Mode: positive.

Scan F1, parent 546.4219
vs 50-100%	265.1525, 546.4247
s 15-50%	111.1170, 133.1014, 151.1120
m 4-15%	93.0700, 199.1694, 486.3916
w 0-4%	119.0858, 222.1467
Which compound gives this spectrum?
Low-mass fragments fit 151.1120 C10H15O+, 133.1014 C10H13+, 111.1170 C8H15+, 93.0700 C7H9+. It comes off at 11.4 min.

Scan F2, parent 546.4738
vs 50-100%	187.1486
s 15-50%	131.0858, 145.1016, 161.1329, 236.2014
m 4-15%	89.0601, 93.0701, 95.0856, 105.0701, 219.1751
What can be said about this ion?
Ranked ion formulas (unconfirmed): C31H64NO6+ (score 0.88, explains 100%). If right, neutral C31H60O6, [M+NH4]+. If C31H64NO6+: main product ions: 236.2014 C15H26NO+, 219.1751 C15H23O+, 187.1486 C14H19+, 161.1329 C12H17+, 145.1016 C11H13+, 131.0858 C10H11+, 105.0701 C8H9+, 95.0856 C7H11+, 93.0701 C7H9+. It comes off at 12.7 min.

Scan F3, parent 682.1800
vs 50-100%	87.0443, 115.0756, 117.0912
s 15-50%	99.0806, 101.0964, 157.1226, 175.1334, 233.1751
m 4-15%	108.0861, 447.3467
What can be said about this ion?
Low-mass fragments fit 157.1226 C9H17O2+, 117.0912 C6H13O2+, 115.0756 C6H11O2+, 101.0964 C6H13O+, 99.0806 C6H11O+, 87.0443 C4H7O2+. Ranked ion formulas (unconfirmed): C21H36N3O22+ (score 0.11, explains 81%); C33H32NO15+ (score 0.10, explains 76%). It comes off at 12.2 min.

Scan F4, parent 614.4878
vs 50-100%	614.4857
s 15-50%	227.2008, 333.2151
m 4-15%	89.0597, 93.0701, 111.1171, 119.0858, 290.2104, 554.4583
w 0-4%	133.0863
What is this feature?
Low-mass fragments fit 133.0863 C6H13O3+, 119.0858 C9H11+, 111.1171 C8H15+, 93.0701 C7H9+, 89.0597 C4H9O2+. Often a marker: 89.0597 (polyethylene glycol unit); isomers are possible. It comes off at 12.2 min.

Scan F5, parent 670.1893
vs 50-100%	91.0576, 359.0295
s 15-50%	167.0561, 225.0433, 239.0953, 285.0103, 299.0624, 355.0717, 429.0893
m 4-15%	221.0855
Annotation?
Likely siloxane background ion. It comes off at 12.7 min.

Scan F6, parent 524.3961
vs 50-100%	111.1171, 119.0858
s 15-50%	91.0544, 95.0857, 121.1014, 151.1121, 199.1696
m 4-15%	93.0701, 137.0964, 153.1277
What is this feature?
Ranked ion formulas (unconfirmed): C30H54NO6+ (score 0.77, explains 100%). If C30H54NO6+: main product ions: 199.1696 C12H23O2+, 153.1277 C10H17O+, 151.1121 C10H15O+, 137.0964 C9H13O+, 121.1014 C9H13+, 119.0858 C9H11+, 111.1171 C8H15+, 95.0857 C7H11+, 93.0701 C7H9+, 91.0544 C7H7+. It comes off at 11.6 min.

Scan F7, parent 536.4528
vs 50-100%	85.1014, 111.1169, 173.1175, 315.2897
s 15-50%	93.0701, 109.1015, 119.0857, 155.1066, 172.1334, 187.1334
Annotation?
Best ion formula, uncertain: C29H62NO7+. This ion alone may not settle the call. It comes off at 11.4 min.
Peaks:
85.1014 C6H13+
93.0701 C7H9+
109.1015 C8H13+
111.1169 C8H15+
119.0857 C9H11+
155.1066 C9H15O2+
172.1334 C9H18NO2+
173.1175 C9H17O3+
187.1334 C10H19O3+
315.2897 C19H39O3+

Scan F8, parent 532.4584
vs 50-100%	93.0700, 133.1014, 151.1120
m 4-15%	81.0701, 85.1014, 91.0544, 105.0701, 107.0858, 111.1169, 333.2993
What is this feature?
C30H62NO6+; most likely C30H58O6 as [M+NH4]+. No structure assigned. It comes off at 11.7 min.
Peaks:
81.0701 C6H9+
85.1014 C6H13+
91.0544 C7H7+
93.0700 C7H9+
105.0701 C8H9+
107.0858 C8H11+
111.1169 C8H15+
133.1014 C10H13+
151.1120 C10H15O+
333.2993 C19H41O4+

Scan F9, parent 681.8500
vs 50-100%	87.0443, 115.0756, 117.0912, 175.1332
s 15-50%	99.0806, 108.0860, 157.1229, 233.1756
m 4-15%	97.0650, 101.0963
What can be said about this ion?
Low-mass fragments fit 157.1229 C9H17O2+, 117.0912 C6H13O2+, 115.0756 C6H11O2+, 101.0963 C6H13O+, 99.0806 C6H11O+, 97.0650 C6H9O+, 87.0443 C4H7O2+. It comes off at 12.2 min.

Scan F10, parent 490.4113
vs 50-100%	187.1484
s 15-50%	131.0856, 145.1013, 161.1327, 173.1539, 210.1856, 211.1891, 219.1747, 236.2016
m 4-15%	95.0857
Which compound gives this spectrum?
Ranked ion formulas (unconfirmed): C27H56NO6+ (score 0.73, explains 91%). If right, neutral C27H52O6, [M+NH4]+. If C27H56NO6+: peaks explained: 236.2016 C15H26NO+, 219.1747 C15H23O+, 210.1856 C13H24NO+, 187.1484 C14H19+, 173.1539 C10H21O2+, 161.1327 C12H17+, 145.1013 C11H13+, 131.0856 C10H11+, 95.0857 C7H11+. It comes off at 11.6 min.

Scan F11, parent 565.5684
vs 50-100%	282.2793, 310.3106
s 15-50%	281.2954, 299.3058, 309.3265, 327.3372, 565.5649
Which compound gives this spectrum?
Likely N-[2-(hexadecanoylamino)ethyl]octadecanamide, CCCCCCCCCCCCCCCCCC(=O)NCCNC(=O)CCCCCCCCCCCCCCC or a close isomer (C36H72N2O2, [M+H]+). Class: Fatty Acyls. It comes off at 12.8 min.
Peaks:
281.2954 C18H37N2+
282.2793 C18H36NO+
299.3058 C18H39N2O+
309.3265 C20H41N2+
310.3106 C20H40NO+
327.3372 C20H43N2O+
565.5649 precursor
Structure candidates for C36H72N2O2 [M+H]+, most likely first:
N-[2-(hexadecanoylamino)ethyl]octadecanamide, CCCCCCCCCCCCCCCCCC(=O)NCCNC(=O)CCCCCCCCCCCCCCC: 73%
other: 27%

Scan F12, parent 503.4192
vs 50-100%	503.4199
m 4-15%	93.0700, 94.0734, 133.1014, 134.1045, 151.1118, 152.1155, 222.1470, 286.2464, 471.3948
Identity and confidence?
Losses from the precursor: CH4O to 471.3948. Low-mass fragments fit 151.1118 C10H15O+, 133.1014 C10H13+, 93.0700 C7H9+. It comes off at 11.4 min.

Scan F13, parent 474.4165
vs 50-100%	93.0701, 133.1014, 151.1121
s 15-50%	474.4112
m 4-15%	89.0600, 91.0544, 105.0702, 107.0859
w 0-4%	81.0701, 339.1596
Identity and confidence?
Best ion formula, uncertain: C27H56NO5+. This ion alone may not settle the call. It comes off at 11.8 min.
Peaks:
91.0544 C7H7+
93.0701 C7H9+
105.0702 C8H9+
107.0859 C8H11+
133.1014 C10H13+
151.1121 C10H15O+
474.4112 precursor

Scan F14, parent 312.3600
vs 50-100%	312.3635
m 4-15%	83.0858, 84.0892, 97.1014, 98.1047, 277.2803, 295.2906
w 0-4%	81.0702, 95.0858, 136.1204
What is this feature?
Low-mass fragments fit 97.1014 C7H13+, 95.0858 C7H11+, 83.0858 C6H11+, 81.0702 C6H9+. It comes off at 11.7 min.

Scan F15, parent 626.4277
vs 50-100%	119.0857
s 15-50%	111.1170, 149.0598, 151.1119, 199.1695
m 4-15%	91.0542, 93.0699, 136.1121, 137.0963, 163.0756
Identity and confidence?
Ranked ion formulas (unconfirmed): C34H60NO9+ (score 0.73, explains 100%). If right, neutral C34H56O9, [M+NH4]+. If C34H60NO9+: peaks explained: 199.1695 C12H23O2+, 163.0756 C10H11O2+, 151.1119 C10H15O+, 149.0598 C9H9O2+, 137.0963 C9H13O+, 119.0857 C9H11+, 111.1170 C8H15+, 93.0699 C7H9+, 91.0542 C7H7+. It comes off at 11.5 min.

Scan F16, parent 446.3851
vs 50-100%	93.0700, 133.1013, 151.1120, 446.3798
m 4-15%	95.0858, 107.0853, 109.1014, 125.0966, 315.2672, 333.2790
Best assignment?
Ranked ion formulas (unconfirmed): C25H52NO5+ (score 0.80, explains 90%). If C25H52NO5+: fragments: 333.2790 C22H37O2+, 151.1120 C10H15O+, 133.1013 C10H13+, 125.0966 C8H13O+, 109.1014 C8H13+, 107.0853 C8H11+, 95.0858 C7H11+, 93.0700 C7H9+. It comes off at 11.3 min.

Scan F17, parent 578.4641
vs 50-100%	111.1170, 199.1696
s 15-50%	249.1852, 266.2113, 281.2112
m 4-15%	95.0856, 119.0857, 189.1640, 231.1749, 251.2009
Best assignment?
Ranked ion formulas (unconfirmed): C31H64NO8+ (score 0.73, explains 100%). If right, neutral C31H60O8, [M+NH4]+. If C31H64NO8+: fragment formulas: 281.2112 C17H29O3+, 266.2113 C16H28NO2+, 251.2009 C16H27O2+, 249.1852 C16H25O2+, 231.1749 C16H23O+, 199.1696 C12H23O2+, 189.1640 C14H21+, 119.0857 C9H11+, 111.1170 C8H15+, 95.0856 C7H11+. It comes off at 11.9 min.

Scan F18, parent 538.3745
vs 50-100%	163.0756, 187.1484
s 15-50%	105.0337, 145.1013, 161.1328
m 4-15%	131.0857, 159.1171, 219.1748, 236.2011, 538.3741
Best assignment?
Best ion formula, uncertain: C30H52NO7+. It comes off at 11.3 min.
Peaks:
105.0337 C7H5O+
131.0857 C10H11+
145.1013 C11H13+
159.1171 C12H15+
161.1328 C12H17+
163.0756 C10H11O2+
187.1484 C14H19+
219.1748 C15H23O+
236.2011 C15H26NO+
538.3741 precursor

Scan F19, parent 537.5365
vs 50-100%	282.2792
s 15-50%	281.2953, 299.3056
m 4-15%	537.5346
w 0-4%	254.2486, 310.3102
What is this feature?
Tentatively N-[2-(hexadecanoylamino)ethyl]hexadecanamide, CCCCCCCCCCCCCCCC(=O)NCCNC(=O)CCCCCCCCCCCCCCC or a related isomer (C34H68N2O2, [M+H]+). It comes off at 11.5 min.
Peaks:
281.2953 C18H37N2+
282.2792 C18H36NO+
299.3056 C18H39N2O+
537.5346 precursor
Structure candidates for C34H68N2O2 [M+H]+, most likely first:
N-[2-(hexadecanoylamino)ethyl]hexadecanamide, CCCCCCCCCCCCCCCC(=O)NCCNC(=O)CCCCCCCCCCCCCCC: 42%
2-hexyl-N-[2-(2-hexyldecanoylamino)ethyl]decanamide, CCCCCCCCC(CCCCCC)C(=O)NCCNC(=O)C(CCCCCC)CCCCCCCC: 4%
other: 54%

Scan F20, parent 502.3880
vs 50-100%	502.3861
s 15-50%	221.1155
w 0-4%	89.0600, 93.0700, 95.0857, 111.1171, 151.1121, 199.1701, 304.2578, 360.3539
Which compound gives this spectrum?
Best ion formula, uncertain: C29H53NNaO4+. This ion alone may not settle the call. It comes off at 12.5 min.
Peaks:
93.0700 C7H9+
95.0857 C7H11+
111.1171 C8H15+
151.1121 C10H15O+
199.1701 C12H23O2+
221.1155 C11H18NaO3+
502.3861 precursor

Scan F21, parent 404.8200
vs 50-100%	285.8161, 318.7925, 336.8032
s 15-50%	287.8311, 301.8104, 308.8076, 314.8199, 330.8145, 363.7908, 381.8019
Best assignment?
Likely inorganic or metal-containing ion. It comes off at 13.3 min.

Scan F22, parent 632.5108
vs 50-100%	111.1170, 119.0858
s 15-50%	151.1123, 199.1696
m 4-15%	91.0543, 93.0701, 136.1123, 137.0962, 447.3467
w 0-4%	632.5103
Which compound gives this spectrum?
Ranked ion formulas (unconfirmed): C35H70NO8+ (score 0.72, explains 86%). If C35H70NO8+: assigned ions: 199.1696 C12H23O2+, 151.1123 C10H15O+, 137.0962 C9H13O+, 119.0858 C9H11+, 111.1170 C8H15+, 93.0701 C7H9+, 91.0543 C7H7+. It comes off at 13.0 min.

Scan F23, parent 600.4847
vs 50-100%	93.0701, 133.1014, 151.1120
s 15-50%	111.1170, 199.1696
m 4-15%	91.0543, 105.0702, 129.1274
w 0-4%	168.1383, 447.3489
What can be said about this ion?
Ranked ion formulas (unconfirmed): C34H66NO7+ (score 0.90, explains 96%). If C34H66NO7+: fragments: 199.1696 C12H23O2+, 151.1120 C10H15O+, 133.1014 C10H13+, 129.1274 C8H17O+, 111.1170 C8H15+, 105.0702 C8H9+, 93.0701 C7H9+, 91.0543 C7H7+. It comes off at 12.2 min.

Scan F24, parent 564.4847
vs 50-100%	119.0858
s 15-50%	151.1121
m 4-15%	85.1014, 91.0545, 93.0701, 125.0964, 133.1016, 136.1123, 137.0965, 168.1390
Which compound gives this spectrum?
Ranked ion formulas (unconfirmed): C31H66NO7+ (score 0.65, explains 98%). If right, neutral C31H62O7, [M+NH4]+. If C31H66NO7+: fragment formulas: 168.1390 C10H18NO+, 151.1121 C10H15O+, 137.0965 C9H13O+, 133.1016 C10H13+, 125.0964 C8H13O+, 119.0858 C9H11+, 93.0701 C7H9+, 91.0545 C7H7+, 85.1014 C6H13+. It comes off at 12.1 min.

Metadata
Source given for the study: environmental samples
Mass spectrometer: Q Exactive
Sample: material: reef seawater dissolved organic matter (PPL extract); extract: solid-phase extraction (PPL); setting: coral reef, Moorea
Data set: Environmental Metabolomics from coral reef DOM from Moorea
